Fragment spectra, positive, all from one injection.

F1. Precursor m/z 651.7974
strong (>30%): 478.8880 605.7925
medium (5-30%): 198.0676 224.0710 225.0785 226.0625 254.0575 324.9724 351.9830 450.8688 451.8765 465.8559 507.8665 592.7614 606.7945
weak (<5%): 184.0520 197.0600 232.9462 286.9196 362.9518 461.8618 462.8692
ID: The ion is C24H14Br3ClNO2S+. Elutes at 8.9 min.

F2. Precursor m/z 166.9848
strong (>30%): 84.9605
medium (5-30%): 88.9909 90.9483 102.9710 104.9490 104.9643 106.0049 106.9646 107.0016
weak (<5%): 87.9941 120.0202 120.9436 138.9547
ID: Likely inorganic or metal-containing ion. Confidence 0.80. Elutes at 8.6 min.

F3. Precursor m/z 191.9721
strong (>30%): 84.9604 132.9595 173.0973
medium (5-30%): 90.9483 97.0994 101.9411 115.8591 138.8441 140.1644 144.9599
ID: Likely inorganic or metal-containing ion. Confidence 0.65. Elutes at 8.9 min.

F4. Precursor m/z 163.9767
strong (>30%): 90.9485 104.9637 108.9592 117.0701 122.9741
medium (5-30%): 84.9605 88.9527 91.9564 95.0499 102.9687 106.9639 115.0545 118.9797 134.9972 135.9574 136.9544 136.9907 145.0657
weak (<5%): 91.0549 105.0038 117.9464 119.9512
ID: Likely inorganic or metal-containing ion. Confidence 0.80. Elutes at 8.6 min.

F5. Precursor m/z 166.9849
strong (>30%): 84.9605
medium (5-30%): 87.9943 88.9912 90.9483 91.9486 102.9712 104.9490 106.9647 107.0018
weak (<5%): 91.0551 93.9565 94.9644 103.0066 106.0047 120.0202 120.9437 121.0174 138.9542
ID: Likely inorganic or metal-containing ion. Confidence 0.80. Elutes at 9.0 min.

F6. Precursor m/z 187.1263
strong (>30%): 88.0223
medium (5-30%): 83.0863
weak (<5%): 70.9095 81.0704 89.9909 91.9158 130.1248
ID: Tentatively 3-cyclohexyl-1,1-dimethylthiourea, CN(C)C(=S)NC1CCCCC1 (C9H18N2S, [M+H]+). Confidence 0.65. Elutes at 8.7 min.
Candidates for C9H18N2S [M+H]+, with the chance of each: 3-cyclohexyl-1,1-dimethylthiourea, CN(C)C(=S)NC1CCCCC1: 65%; other: 35%

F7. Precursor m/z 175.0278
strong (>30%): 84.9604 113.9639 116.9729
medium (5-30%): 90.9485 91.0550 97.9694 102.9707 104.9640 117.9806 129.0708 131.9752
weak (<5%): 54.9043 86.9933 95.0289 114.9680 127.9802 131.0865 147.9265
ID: Likely inorganic or metal-containing ion. Confidence 0.80. Elutes at 8.8 min.

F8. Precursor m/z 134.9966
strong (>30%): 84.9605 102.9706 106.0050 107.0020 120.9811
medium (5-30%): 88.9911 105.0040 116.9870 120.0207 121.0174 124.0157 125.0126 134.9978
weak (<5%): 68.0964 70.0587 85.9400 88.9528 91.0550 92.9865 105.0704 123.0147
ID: Likely calcium adduct ion: CaC2H7O4+. Confidence 0.91. Elutes at 8.9 min.

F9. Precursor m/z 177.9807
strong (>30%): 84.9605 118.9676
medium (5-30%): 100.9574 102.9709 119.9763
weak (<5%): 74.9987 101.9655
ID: Likely inorganic or metal-containing ion. Confidence 0.80. Elutes at 8.7 min.

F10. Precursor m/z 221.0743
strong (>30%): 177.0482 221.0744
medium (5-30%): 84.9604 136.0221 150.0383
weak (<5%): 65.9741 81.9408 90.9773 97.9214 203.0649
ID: Tentatively 2-(4-Morpholinyl)benzothiazole, c1ccc2sc(N3CCOCC3)nc2c1 (C11H12N2OS, [M+H]+). Confidence 0.59. Elutes at 9.1 min.
Candidates for C11H12N2OS [M+H]+, with the chance of each: 2-(4-Morpholinyl)benzothiazole, c1ccc2sc(N3CCOCC3)nc2c1: 59%; other: 41%

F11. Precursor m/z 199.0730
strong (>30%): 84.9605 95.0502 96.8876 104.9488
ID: Tentative composition C11H12NaO2+. This ion alone may not settle the call. Much of the strong signal is not assigned to this ion. Elutes at 9.0 min.

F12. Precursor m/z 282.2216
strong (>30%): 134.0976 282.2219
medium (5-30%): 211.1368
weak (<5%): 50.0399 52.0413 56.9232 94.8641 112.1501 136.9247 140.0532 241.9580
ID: Ion C20H28N+, likely [M+H]+ of C20H27N; structure open. Confidence 0.80. Elutes at 8.6 min.

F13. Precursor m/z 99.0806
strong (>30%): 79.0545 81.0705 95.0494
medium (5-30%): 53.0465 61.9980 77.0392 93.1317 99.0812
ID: Ion C6H11O+, likely [M+H]+ of C6H10O; structure open. Elutes at 8.9 min.

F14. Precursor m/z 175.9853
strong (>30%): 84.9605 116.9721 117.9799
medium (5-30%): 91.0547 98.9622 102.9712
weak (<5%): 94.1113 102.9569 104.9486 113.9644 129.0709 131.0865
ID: Likely inorganic or metal-containing ion. Confidence 0.80. Elutes at 8.9 min.

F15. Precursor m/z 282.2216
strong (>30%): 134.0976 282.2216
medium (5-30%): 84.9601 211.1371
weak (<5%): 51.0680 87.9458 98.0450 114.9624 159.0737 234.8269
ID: The ion is C20H28N+. This scan alone may not settle the call. Elutes at 9.0 min.

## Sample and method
Instrument: Thermo Fusion
Run type: standard
Material: metabolite standards
Project: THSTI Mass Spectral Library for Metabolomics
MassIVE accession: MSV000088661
